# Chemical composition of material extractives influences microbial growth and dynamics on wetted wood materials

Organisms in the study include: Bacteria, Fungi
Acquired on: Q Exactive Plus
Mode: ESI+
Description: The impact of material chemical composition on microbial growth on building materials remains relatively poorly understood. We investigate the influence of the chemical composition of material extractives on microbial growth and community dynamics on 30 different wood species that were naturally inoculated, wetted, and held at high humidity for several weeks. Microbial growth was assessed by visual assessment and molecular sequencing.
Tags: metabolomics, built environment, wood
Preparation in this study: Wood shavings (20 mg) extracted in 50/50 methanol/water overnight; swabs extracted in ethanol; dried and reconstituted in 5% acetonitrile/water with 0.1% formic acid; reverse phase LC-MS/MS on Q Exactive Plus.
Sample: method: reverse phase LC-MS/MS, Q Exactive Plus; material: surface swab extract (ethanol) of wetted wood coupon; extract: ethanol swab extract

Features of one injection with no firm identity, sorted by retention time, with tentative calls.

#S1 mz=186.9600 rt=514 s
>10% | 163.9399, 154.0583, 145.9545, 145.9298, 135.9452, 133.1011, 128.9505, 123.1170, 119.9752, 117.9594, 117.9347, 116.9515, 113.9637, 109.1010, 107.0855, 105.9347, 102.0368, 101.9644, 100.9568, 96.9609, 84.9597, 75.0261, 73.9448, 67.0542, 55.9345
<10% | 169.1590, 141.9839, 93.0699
Reads as inorganic or metal-containing ion.

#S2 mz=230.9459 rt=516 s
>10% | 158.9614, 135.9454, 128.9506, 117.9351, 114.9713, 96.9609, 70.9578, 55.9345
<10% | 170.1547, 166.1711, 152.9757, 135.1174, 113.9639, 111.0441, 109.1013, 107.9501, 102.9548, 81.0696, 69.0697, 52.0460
Reads as inorganic or metal-containing ion.

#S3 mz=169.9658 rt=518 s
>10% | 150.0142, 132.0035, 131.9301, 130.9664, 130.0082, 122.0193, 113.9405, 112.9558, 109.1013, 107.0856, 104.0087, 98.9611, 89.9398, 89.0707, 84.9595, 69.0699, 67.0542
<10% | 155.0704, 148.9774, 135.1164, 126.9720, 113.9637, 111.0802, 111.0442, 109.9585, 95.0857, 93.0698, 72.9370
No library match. Formula: undetermined.
